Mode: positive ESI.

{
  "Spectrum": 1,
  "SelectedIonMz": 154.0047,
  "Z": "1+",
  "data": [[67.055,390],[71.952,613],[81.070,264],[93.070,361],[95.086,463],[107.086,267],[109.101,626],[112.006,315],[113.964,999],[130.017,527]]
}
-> No confident formula. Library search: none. tR 2027 s.

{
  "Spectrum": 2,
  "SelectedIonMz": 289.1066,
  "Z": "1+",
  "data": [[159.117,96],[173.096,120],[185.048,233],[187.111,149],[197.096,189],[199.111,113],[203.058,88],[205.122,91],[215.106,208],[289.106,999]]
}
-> Likely calcium adduct ion: CaC8H22N2O5Na+. (p = 0.51). tR 2010 s.

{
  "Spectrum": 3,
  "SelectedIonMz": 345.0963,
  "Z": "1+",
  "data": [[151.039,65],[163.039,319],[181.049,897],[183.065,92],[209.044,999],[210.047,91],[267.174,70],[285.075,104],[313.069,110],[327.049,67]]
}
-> No confident formula. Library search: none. tR 2008 s.

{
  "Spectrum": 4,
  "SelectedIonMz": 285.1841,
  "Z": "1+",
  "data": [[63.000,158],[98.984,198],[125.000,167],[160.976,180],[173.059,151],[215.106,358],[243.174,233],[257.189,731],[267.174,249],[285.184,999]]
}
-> No confident formula. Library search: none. tR 2011 s.

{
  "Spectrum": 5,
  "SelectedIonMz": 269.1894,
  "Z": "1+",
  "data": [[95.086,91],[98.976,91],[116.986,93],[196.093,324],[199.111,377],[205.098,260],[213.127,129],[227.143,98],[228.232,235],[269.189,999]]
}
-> Small ions: 95.086 C7H11+. No confident formula. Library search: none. tR 2028 s.

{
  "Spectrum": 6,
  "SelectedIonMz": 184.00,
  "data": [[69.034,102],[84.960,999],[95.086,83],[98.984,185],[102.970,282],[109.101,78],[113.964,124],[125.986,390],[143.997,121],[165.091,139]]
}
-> No confident formula. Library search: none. tR 2019 s.

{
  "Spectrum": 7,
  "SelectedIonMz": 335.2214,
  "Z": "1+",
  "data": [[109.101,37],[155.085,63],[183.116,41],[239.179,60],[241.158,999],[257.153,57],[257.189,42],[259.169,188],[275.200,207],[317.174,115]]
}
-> No confident formula. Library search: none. tR 1999 s.

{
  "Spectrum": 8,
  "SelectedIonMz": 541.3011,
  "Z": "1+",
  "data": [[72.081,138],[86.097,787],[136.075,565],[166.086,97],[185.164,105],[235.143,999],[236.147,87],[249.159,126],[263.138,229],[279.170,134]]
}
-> Small ions: 136.075 C8H10NO+, 86.097 C5H12N+. No confident formula. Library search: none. tR 1999 s.

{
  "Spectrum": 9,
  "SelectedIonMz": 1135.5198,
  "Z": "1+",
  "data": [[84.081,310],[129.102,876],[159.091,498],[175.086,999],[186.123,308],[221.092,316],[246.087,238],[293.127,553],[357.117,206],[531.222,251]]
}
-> Small ions: 159.091 C10H11N2+, 129.102 C6H13N2O+. No confident formula. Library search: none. tR 2009 s.

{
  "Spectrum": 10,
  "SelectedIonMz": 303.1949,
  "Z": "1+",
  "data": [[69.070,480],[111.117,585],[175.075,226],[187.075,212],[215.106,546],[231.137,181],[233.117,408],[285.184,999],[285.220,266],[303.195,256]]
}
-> Small ions: 111.117 C8H15+. No confident formula. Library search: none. tR 2021 s.

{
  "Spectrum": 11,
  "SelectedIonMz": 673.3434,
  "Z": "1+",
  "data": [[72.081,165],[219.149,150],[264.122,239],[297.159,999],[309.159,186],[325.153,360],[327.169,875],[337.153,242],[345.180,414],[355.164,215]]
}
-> No confident formula. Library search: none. tR 2005 s.

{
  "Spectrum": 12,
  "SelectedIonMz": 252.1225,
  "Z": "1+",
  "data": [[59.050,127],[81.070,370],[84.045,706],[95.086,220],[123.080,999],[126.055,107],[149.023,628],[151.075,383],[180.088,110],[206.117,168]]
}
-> Small ions: 126.055 C6H8NO2+, 123.080 C8H11O+, 95.086 C7H11+. No confident formula. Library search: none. tR 2002 s.

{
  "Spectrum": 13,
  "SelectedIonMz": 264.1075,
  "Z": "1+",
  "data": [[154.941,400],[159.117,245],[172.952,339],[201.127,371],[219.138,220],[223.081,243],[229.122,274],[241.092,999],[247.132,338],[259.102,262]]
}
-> No confident formula. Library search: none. tR 1998 s.

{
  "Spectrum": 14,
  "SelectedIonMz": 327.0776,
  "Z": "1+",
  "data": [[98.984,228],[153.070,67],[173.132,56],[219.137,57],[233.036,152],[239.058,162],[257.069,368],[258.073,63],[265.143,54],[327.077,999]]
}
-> Likely calcium adduct ion: CaC13H19O7+. (p = 0.54). tR 1997 s.

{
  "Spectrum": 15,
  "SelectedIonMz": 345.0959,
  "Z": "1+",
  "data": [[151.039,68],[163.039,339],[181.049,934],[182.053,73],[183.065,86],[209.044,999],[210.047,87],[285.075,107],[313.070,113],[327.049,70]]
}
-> No confident formula. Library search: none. tR 2029 s.

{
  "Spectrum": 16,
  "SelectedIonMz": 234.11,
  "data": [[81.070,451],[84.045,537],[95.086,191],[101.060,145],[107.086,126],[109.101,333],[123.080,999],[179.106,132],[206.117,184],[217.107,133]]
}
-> Small ions: 123.080 C8H11O+, 109.101 C8H13+, 107.086 C8H11+, 101.060 C5H9O2+, 95.086 C7H11+. No confident formula. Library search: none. tR 2016 s.

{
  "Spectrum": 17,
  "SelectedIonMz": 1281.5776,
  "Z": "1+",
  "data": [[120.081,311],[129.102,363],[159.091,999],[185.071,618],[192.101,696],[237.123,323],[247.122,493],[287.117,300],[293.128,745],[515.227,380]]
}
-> Small ions: 159.091 C10H11N2+, 129.102 C6H13N2O+, 120.081 C8H10N+. No confident formula. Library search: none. tR 2008 s.

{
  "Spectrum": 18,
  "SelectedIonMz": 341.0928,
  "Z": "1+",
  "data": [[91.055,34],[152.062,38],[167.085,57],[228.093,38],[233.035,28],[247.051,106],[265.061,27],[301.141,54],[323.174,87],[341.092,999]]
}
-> Small ions: 91.055 C7H7+. No confident formula. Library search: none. tR 2018 s.

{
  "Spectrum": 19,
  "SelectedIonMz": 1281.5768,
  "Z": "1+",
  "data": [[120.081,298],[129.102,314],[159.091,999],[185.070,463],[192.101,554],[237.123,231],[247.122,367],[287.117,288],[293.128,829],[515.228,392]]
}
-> Small ions: 159.091 C10H11N2+, 129.102 C6H13N2O+, 120.081 C8H10N+. No confident formula. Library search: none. tR 2029 s.

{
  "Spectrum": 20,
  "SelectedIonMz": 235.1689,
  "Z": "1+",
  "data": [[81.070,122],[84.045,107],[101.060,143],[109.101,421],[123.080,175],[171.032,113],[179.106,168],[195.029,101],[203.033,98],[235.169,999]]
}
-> Small ions: 123.080 C8H11O+, 109.101 C8H13+, 101.060 C5H9O2+. No confident formula. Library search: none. tR 2014 s.

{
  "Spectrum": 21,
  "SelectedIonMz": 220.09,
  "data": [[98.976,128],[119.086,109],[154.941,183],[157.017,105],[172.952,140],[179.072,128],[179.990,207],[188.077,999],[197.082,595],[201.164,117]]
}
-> Small ions: 119.086 C9H11+. No confident formula. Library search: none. tR 1998 s.

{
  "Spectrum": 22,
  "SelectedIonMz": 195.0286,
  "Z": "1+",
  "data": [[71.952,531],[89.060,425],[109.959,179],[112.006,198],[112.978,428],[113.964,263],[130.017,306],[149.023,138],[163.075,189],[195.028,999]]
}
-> No confident formula. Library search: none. tR 2017 s.

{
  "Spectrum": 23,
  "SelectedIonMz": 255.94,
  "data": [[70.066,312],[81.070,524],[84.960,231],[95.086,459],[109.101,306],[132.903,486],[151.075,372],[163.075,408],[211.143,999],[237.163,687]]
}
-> No confident formula. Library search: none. tR 1998 s.

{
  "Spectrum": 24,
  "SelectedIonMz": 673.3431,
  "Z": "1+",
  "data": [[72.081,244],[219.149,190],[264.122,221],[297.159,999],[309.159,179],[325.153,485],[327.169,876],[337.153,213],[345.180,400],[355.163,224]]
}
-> No confident formula. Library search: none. tR 2025 s.

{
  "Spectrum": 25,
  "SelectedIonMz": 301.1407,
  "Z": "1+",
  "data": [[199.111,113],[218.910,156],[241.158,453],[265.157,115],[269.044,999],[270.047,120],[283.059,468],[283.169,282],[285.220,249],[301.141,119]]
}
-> No confident formula. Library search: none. tR 2010 s.

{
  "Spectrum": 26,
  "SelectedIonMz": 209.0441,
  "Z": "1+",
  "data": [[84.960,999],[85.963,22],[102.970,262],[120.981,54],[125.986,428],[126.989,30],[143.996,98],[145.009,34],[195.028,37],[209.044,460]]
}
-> Likely inorganic or metal-containing ion. (p = 0.80). tR 2001 s.

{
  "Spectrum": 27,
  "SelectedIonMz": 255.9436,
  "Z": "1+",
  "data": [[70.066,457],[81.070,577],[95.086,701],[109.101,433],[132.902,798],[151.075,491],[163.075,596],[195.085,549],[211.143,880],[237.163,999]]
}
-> No confident formula. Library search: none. tR 2019 s.

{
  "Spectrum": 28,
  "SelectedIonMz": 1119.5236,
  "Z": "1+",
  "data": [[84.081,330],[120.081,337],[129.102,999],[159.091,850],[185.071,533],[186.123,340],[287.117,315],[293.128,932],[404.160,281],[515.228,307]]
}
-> Small ions: 159.091 C10H11N2+, 129.102 C6H13N2O+, 120.081 C8H10N+. No confident formula. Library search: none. tR 2027 s.

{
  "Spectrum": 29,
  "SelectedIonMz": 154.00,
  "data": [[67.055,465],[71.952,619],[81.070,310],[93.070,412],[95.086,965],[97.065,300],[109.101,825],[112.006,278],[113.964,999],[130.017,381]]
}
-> No confident formula. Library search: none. tR 2005 s.

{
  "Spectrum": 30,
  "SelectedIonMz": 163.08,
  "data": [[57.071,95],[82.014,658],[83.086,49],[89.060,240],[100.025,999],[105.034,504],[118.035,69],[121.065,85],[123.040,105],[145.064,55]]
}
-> Small ions: 89.060 C4H9O2+. No confident formula. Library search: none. tR 2007 s.

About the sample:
Organism: Aspergillus wentii
MS platform: Q Exactive
Study: FAC-MS A terreus
